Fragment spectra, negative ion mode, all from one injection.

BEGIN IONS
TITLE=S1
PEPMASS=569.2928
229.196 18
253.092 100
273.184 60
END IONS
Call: Tentatively the lipid MGMG 18:5 (C27H42O9, [M+CH3COO]-). Retention time: 1.8 min. CE 30.
Assigned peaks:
  229.196: C17H25-
  253.092: C9H17O8-
  273.184: C18H25O2-

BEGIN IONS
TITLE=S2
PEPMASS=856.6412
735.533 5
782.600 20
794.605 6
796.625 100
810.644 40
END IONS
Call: Tentative composition C48H91NO9P-. Retention time: 1.8 min. CE 30.
Assigned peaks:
  782.600: C45H85NO7P- (C3H6O2 lost)
  794.605: C46H85NO7P- (C2H6O2 lost)
  796.625: C46H87NO7P- (C2H4O2 lost)

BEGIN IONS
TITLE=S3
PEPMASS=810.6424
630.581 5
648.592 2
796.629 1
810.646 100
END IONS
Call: C47H88NO9-; most likely C47H89NO9 as [M-H]-. No structure assigned. Likely class: Sphingolipids. Retention time: 1.8 min. CE 30.
Assigned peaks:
  630.581: C41H76NO3- (C6H12O6 lost)
  648.592: C41H78NO4- (C6H10O5 lost)
  796.629: C46H86NO9- (CH2 lost)
  810.646: C47H88NO9- precursor

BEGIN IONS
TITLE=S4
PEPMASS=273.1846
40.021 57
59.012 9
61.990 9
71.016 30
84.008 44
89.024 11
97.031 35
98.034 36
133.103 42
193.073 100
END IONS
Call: Tentative composition C18H25O2-. This ion alone may not settle the call. Some main peaks are unassigned, so the spectrum may be mixed. Retention time: 1.8 min. CE 30.

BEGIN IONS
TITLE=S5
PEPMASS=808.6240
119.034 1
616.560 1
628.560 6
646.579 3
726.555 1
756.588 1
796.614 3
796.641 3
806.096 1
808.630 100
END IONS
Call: C47H86NO9-; most likely C47H87NO9 as [M-H]-. No structure assigned. This scan alone may not settle the call. Retention time: 1.8 min. CE 30.
Assigned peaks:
  119.034: C4H7O4-
  646.579: C41H76NO4- (C6H10O5 lost)
  726.555: C41H76NO9- (C6H10 lost)
  808.630: C47H86NO9- precursor

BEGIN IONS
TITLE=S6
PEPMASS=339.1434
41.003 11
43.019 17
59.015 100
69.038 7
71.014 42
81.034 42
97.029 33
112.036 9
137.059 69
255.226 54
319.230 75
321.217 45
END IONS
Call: Tentative composition C17H23O7-. This scan alone may not settle the call. Some main peaks are unassigned, so the spectrum may be mixed. Retention time: 1.8 min. CE 30.

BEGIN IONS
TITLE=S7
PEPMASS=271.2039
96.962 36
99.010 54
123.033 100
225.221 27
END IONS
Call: Tentative composition C19H27O-. Possibly formed in the source. Some main peaks are unassigned, so the spectrum may be mixed. Retention time: 1.8 min. CE 30.

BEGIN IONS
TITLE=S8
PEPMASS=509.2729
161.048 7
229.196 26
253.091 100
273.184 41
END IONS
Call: Likely the lipid MGMG 18:5 (C27H42O9, [M-H]-). Retention time: 1.8 min. CE 30.
Assigned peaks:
  229.196: C17H25-
  253.091: C9H17O8-
  273.184: C18H25O2-

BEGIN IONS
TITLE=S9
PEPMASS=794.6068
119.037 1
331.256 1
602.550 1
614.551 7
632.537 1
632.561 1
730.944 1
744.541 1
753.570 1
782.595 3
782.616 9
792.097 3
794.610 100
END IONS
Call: Tentatively the lipid HexCer 40:3;O3 (C46H85NO9, [M-H]-). This scan alone may not settle the call. Retention time: 1.8 min. CE 30.
Assigned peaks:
  602.550: C39H72NO3- (C7H12O6 lost)
  614.551: C40H72NO3- (C6H12O6 lost)
  632.537: C43H70NO2- (C3H14O7 lost)
  632.561: C40H74NO4- (C6H10O5 lost)
  794.610: C46H84NO9- precursor

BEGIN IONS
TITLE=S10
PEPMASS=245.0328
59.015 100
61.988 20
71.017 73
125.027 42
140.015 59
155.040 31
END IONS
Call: Small ions: 59.015 C2H3O2-. Tentative formulas, best first: C6H15O6P2- 0.38. The spectrum may be mixed. Retention time: 1.8 min. CE 30.

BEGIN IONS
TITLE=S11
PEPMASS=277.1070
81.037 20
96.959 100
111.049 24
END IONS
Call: Tentative composition C15H17O5-. Some main peaks are unassigned, so the spectrum may be mixed. Retention time: 1.8 min. CE 30.

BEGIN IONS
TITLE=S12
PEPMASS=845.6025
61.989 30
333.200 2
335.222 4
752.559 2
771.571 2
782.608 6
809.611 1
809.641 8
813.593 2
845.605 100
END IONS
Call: Tentative composition C46H87NO10P-. What was isolated is the M+1 isotope of that ion. Retention time: 1.8 min. CE 30.

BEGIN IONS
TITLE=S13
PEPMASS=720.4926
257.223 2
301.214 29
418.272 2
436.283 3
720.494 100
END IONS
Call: Tentatively the lipid PE O-36:6 (C41H72NO7P, [M-H]-). Retention time: 1.8 min. CE 30.
Assigned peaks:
  301.214: C20H29O2-
  418.272: C21H41NO5P-
  436.283: C21H43NO6P-
  720.494: C41H71NO7P- precursor

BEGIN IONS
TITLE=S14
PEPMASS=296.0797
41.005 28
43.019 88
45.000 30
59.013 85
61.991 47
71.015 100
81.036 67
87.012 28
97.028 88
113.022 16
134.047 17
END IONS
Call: Small ions: 71.015 C3H3O2-, 59.013 C2H3O2-, 43.019 C2H3O-. Retention time: 1.8 min. CE 30.

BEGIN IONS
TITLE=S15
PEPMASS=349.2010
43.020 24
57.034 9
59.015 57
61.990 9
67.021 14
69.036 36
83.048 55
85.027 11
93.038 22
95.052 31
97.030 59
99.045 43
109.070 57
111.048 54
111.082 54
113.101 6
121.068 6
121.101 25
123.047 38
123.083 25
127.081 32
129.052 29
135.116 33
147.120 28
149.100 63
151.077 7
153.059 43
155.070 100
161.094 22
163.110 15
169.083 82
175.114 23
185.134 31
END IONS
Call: Composition C20H29O5-; not identified further. Some main peaks are unassigned, so the spectrum may be mixed. Retention time: 1.8 min. CE 30.

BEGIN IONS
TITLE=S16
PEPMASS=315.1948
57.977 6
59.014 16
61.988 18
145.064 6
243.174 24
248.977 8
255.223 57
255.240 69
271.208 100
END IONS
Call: Composition C20H27O3-; not identified further. Retention time: 1.8 min. CE 30.

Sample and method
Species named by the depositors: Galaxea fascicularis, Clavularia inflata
Acquired on: ABI Sciex 6600 TripleTOF
Method: HILIC, negative mode
Treatment: heat stress (33 °C)
Material: whole coral holobiont
Time: 72 h
Sample: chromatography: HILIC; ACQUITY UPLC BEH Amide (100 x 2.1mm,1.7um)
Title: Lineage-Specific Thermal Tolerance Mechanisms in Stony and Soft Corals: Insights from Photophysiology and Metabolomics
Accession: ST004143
